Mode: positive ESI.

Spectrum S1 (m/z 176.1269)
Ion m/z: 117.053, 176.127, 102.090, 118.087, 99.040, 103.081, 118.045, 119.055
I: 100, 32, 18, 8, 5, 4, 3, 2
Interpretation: The ion is C8H18NO3+. A better scan would help confirm this. Some main peaks are unassigned, so the spectrum may be mixed. Eluted at 0.3 min.

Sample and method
Source given for the study: animalia
Instrument: maXis
Preparation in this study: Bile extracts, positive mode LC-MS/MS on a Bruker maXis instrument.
Method: positive mode LC-MS/MS, maXis
Material: intestine
Dataset: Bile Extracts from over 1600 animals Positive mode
Tags: Bile Acids, Animals, Bile Salts
MassIVE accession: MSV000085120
